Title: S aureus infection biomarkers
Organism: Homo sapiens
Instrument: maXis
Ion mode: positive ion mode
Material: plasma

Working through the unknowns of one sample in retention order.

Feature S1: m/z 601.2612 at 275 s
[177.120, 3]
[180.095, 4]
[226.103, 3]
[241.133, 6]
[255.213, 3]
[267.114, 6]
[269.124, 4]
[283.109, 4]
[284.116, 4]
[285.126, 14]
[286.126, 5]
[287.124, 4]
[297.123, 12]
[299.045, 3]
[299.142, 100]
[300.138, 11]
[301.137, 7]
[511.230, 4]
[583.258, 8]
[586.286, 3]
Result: Likely formula C33H36N4O7 ([M+H]+, ion C33H37N4O7+). Estimated probability 0.88.
Chance of each structure for C33H36N4O7 [M+H]+: C=CC1=C(C)C(=Cc2[nH]c(Cc3[nH]c(C=C4NC(=O)C(C)=C4C=C)c(C)c3CCC(=O)O)c(CCC(=O)O)c2C)[NH+]([O-])C1=O: 0.05; C=CC1=C(C)C(=Cc2[nH]c(Cc3[nH]c(C4OC45NC(=O)C(C)=C5C=C)c(C)c3CCC(=O)O)c(CCC(=O)O)c2C)NC1=O: 0.04; C=CC1=C(C)C(=Cc2[nH]c(Cc3[nH]c(C=C4NC(=O)C(C)=C4C4CO4)c(C)c3CCC(=O)O)c(CCC(=O)O)c2C)NC1=O (in silico): 0.04; not listed: 0.87
Fragment ions: 241.133: C15H17N2O+; 286.126: C13H20NO6+; 299.142: C22H19O+; 300.138: C21H18NO+; 301.137: C13H21N2O6+; 511.230: C30H31N4O4+ (loss of C3H6O3); 583.258: C33H35N4O6+ (loss of H2O)

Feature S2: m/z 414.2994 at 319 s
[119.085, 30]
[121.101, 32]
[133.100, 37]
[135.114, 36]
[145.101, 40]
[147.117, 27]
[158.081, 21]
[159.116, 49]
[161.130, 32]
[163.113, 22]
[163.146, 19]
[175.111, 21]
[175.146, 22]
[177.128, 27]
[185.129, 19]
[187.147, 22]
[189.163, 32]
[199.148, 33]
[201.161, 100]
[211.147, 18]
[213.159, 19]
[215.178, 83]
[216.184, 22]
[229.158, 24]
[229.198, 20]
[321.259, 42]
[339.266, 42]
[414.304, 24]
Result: Ion formula C26H40NO3+; adduct and structure open. May be an in-source fragment. Estimated probability 1.00.
Fragment ions: 119.085: C9H11+; 121.101: C9H13+; 133.100: C10H13+; 145.101: C11H13+; 147.117: C11H15+; 158.081: C7H12NO3+; 159.116: C12H15+; 175.111: C12H15O+; 175.146: C13H19+; 177.128: C12H17O+; 187.147: C14H19+; 189.163: C14H21+; 199.148: C15H19+; 211.147: C16H19+; 215.178: C16H23+ (loss of C10H17NO3); 229.158: C16H21O+ (loss of C10H19NO2); 321.259: C24H33+ (loss of C2H7NO3); 339.266: C24H35O+ (loss of C2H5NO2)

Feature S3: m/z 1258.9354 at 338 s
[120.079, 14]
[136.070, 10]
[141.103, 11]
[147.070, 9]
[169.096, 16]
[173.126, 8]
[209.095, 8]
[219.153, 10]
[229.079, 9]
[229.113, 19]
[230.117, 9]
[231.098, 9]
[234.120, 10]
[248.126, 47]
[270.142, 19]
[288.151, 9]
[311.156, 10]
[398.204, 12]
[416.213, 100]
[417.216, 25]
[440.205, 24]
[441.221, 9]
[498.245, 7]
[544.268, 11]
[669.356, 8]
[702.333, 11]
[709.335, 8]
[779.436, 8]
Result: Fragments with one fitting formula: 141.103 C7H13N2O+.

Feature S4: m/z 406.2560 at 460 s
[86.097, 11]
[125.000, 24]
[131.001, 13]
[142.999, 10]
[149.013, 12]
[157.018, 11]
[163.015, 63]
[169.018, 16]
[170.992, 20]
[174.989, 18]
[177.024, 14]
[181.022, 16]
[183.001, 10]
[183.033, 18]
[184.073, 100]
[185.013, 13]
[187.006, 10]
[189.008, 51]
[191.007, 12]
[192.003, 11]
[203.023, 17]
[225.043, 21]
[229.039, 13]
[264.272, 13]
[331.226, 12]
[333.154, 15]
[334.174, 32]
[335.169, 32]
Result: Mass differences fit C2H5NO2 to 331.226. Fragments with one fitting formula: 86.097 C5H12N+.

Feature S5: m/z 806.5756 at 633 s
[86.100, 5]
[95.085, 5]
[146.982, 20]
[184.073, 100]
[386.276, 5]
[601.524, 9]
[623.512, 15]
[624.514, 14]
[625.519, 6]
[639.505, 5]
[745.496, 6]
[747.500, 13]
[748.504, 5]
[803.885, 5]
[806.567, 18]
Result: Ion formula probably C46H81NO8P+. A better scan would help confirm this. Estimated probability 0.67.
Fragment ions: 95.085: C7H11+; 146.982: C4H4O4P+; 184.073: C5H15NO4P+; 747.500: C43H72O8P+ (loss of C3H9N); 806.567: precursor

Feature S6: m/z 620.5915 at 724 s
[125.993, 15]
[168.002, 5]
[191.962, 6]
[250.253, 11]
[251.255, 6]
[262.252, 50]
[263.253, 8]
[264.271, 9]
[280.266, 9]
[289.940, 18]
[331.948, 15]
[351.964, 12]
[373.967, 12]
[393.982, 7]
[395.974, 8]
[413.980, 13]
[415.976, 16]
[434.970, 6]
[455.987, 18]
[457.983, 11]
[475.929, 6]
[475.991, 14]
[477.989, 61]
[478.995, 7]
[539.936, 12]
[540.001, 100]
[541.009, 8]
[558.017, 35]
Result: Likely inorganic or metal-containing ion. Estimated probability 0.80.
